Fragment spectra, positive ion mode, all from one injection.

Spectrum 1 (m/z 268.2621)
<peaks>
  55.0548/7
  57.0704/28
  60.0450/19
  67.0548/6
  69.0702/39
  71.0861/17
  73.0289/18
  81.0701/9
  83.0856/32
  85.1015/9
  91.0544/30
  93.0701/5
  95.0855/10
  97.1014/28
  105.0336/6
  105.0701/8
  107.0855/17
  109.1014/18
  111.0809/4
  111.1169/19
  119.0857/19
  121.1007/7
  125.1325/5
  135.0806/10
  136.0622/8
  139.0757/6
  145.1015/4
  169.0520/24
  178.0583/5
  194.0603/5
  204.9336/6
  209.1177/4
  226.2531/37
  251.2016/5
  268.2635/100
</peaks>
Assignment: Tentative composition C17H34NO+. Estimated probability 0.59. RT = 4.8 min.
Annotated peaks: m/z 268.2635 precursor | m/z 226.2531 C15H32N+ | m/z 125.1325 C9H17+ | m/z 121.1007 C9H13+ | m/z 119.0857 C9H11+ | m/z 111.1169 C8H15+ | m/z 111.0809 C7H11O+ | m/z 109.1014 C8H13+ | m/z 107.0855 C8H11+ | m/z 105.0701 C8H9+ | m/z 97.1014 C7H13+ | m/z 95.0855 C7H11+ | m/z 93.0701 C7H9+ | m/z 91.0544 C7H7+ | m/z 85.1015 C6H13+ | m/z 83.0856 C6H11+ | m/z 81.0701 C6H9+ | m/z 71.0861 C5H11+ | m/z 69.0702 C5H9+ | m/z 67.0548 C5H7+ | m/z 60.0450 C2H6NO+ | m/z 57.0704 C4H9+ | m/z 55.0548 C4H7+

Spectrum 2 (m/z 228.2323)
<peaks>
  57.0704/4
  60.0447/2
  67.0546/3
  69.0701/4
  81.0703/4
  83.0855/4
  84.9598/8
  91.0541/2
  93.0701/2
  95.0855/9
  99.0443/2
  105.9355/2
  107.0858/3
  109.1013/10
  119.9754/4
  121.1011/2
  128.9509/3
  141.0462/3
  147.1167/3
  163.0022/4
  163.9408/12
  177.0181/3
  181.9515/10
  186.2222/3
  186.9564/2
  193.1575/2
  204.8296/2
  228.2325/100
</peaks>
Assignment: Ion formula C14H30NO+; adduct and structure open. A better scan would help confirm this. RT = 4.5 min

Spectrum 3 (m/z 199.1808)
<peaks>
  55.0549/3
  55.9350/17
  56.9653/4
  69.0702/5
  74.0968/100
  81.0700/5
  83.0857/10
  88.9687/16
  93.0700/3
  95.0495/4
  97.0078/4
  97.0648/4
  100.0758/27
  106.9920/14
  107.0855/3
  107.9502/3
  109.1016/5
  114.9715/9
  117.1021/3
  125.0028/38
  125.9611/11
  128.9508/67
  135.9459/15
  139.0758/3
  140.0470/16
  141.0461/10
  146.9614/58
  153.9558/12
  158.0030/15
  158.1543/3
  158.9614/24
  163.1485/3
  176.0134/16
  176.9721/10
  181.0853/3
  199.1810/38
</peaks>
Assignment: Tentative composition C11H23N2O+. This spectrum alone may not be enough to confirm it. Some main peaks are unassigned, so the spectrum may be mixed. RT = 4.4 min

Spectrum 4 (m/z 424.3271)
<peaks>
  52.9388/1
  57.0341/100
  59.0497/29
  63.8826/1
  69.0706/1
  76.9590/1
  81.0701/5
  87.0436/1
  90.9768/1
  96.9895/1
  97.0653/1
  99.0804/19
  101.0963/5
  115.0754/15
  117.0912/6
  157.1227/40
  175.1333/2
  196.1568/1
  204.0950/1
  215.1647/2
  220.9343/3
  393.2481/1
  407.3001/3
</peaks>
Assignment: Tentatively C=CCOCC(C)OCC(C)OCC(C)OCC(C)OCC(C)OCC(C)O (C21H42O7, [M+NH4]+). Class: Organooxygen compounds. Estimated probability 0.61. RT = 4.5 min.
Structure candidates for C21H42O7 [M+NH4]+, most likely first: C=CCOCC(C)OCC(C)OCC(C)OCC(C)OCC(C)OCC(C)O: 0.61 | C=CCOC(C)COC(C)COC(C)COC(C)COC(C)COC(C)CO (in silico): 0.03 | something else: 0.36
Annotated peaks: m/z 157.1227 C9H17O2+ | m/z 117.0912 C6H13O2+ | m/z 115.0754 C6H11O2+ | m/z 101.0963 C6H13O+ | m/z 99.0804 C6H11O+ | m/z 81.0701 C6H9+ | m/z 59.0497 C3H7O+ | m/z 57.0341 C3H5O+

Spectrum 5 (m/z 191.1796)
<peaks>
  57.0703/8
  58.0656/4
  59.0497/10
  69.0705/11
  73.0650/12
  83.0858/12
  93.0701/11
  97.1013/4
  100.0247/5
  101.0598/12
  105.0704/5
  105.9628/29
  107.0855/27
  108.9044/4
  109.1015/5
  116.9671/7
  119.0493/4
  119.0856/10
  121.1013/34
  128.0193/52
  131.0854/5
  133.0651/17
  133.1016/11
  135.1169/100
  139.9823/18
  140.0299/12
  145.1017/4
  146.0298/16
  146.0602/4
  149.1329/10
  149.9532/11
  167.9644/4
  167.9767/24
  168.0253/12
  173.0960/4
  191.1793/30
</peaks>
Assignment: Tentative composition C14H23+. Estimated probability 0.81. RT = 4.6 min.
Annotated peaks: m/z 191.1793 precursor | m/z 149.1329 C11H17+ | m/z 135.1169 C10H15+ | m/z 133.1016 C10H13+ | m/z 121.1013 C9H13+ | m/z 119.0856 C9H11+ | m/z 109.1015 C8H13+ | m/z 107.0855 C8H11+ | m/z 105.0704 C8H9+ | m/z 93.0701 C7H9+ | m/z 83.0858 C6H11+ | m/z 69.0705 C5H9+ | m/z 57.0703 C4H9+

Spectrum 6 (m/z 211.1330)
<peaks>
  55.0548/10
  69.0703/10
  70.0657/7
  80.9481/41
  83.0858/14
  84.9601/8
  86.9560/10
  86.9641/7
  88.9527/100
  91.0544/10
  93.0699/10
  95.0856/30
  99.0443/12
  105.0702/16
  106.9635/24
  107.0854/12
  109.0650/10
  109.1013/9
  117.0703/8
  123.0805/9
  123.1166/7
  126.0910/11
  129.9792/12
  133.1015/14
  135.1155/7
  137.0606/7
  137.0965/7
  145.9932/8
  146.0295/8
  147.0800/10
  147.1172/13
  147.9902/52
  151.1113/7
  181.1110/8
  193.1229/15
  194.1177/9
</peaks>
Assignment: Likely formula C12H18O3 ([M+H]+, ion C12H19O3+). RT = 4.5 min

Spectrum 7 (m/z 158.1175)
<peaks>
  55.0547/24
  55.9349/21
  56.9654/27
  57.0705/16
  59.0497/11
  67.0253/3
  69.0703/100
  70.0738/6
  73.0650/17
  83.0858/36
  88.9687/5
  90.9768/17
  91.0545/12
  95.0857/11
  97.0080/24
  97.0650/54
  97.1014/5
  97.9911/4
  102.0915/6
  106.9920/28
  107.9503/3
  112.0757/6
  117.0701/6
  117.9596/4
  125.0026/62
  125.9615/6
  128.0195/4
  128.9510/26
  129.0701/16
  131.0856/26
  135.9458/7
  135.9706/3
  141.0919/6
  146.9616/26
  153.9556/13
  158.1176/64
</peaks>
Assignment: Tentative composition C8H16NO2+. This spectrum alone may not be enough to confirm it. RT = 4.5 min

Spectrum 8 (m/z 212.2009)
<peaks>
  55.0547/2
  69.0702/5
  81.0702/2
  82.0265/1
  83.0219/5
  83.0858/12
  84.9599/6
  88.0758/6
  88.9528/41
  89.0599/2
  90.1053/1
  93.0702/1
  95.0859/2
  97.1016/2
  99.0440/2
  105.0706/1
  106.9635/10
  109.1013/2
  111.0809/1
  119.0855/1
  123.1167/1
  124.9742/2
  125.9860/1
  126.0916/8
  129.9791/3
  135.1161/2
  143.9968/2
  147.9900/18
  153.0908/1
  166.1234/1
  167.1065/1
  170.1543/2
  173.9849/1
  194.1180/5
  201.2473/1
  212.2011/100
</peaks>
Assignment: Likely formula C13H25NO ([M+H]+, ion C13H26NO+). RT = 4.5 min

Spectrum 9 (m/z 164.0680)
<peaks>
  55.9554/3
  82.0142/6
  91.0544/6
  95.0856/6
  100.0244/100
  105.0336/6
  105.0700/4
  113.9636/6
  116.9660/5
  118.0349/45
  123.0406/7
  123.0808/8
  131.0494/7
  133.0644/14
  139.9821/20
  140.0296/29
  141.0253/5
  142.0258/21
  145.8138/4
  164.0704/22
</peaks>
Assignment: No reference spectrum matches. No confident formula. By mass alone: 95.0856 C7H11+. RT = 4.8 min

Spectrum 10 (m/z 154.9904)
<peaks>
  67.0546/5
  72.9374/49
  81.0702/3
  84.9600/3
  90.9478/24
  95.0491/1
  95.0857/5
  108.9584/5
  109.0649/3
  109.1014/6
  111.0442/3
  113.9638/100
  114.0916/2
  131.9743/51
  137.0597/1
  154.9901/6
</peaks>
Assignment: Reads as inorganic or metal-containing ion. Estimated probability 0.80. RT = 4.7 min

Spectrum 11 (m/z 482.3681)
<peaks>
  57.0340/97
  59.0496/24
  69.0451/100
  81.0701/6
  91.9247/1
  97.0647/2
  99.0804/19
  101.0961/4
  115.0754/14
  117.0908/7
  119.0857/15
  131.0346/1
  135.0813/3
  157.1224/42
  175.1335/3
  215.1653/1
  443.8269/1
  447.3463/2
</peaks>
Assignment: Tentative composition C24H52NO8+. Estimated probability 0.69. RT = 4.8 min.
Structure candidates for C24H48O8 [M+NH4]+, most likely first: C=CCOCC(C)OCC(C)OCC(C)OCC(C)OCC(C)OCC(C)OCC(C)O (in silico): 0.15 | something else: 0.85
Annotated peaks: m/z 157.1224 C9H17O2+ | m/z 119.0857 C9H11+ | m/z 117.0908 C6H13O2+ | m/z 115.0754 C6H11O2+ | m/z 101.0961 C6H13O+ | m/z 99.0804 C6H11O+ | m/z 81.0701 C6H9+ | m/z 59.0496 C3H7O+ | m/z 57.0340 C3H5O+

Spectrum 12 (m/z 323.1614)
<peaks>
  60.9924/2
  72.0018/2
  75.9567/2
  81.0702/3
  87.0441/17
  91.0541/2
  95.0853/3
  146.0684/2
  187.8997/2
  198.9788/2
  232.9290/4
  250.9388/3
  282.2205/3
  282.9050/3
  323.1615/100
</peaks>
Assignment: [M+H]+ of C14H27O6P; a weak lead is 10-Methacryloyloxydecyl dihydrogen phosphate, C=C(C)C(=O)OCCCCCCCCCCOP(=O)(O)O or something close to it. Estimated probability 0.56. RT = 4.8 min.
Structure candidates for C14H27O6P [M+H]+, most likely first: 10-Methacryloyloxydecyl dihydrogen phosphate, C=C(C)C(=O)OCCCCCCCCCCOP(=O)(O)O: 0.56 | something else: 0.44
Annotated peaks: m/z 323.1615 precursor | m/z 95.0853 C7H11+ | m/z 91.0541 C7H7+ | m/z 87.0441 C4H7O2+ | m/z 81.0702 C6H9+ | m/z 60.9924 CHO3+

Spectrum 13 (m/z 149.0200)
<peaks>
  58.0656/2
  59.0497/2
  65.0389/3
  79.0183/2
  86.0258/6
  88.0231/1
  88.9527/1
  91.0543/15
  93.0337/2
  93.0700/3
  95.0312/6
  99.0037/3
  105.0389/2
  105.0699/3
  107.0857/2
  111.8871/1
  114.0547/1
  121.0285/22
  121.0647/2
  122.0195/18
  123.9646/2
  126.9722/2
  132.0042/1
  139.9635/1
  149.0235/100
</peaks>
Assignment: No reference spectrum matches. No confident formula. By mass alone: 93.0337 C6H5O+, 79.0183 C5H3O+, 65.0389 C5H5+. RT = 4.6 min

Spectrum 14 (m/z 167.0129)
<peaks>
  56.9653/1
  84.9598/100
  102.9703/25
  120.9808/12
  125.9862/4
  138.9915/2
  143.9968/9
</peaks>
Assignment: Reads as inorganic or metal-containing ion. Estimated probability 0.80. RT = 4.7 min

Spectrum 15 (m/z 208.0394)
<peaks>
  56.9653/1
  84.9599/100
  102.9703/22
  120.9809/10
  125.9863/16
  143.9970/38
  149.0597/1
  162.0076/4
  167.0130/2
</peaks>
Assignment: Likely calcium adduct ion: CaC7H10N3O2+. Estimated probability 0.80. RT = 4.7 min

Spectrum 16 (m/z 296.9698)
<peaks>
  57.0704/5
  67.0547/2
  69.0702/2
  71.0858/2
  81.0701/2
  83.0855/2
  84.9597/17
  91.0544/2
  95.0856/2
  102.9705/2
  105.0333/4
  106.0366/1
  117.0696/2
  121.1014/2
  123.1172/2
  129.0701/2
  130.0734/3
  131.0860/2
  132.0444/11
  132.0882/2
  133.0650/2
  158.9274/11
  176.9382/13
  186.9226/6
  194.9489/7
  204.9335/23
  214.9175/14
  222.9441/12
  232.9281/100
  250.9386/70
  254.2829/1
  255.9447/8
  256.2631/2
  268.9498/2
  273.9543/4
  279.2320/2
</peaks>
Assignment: Reads as inorganic or metal-containing ion. Estimated probability 0.80. RT = 4.7 min

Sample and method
Organism: Homo sapiens
MS platform: Q Exactive
Study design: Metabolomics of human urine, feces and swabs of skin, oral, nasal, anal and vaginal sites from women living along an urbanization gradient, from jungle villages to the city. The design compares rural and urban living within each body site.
Material: standard mix of compounds
Run type: standard
Method: C18 positive ESI, Q Exactive
Study: Amerindians UrbanizationGradient
Repository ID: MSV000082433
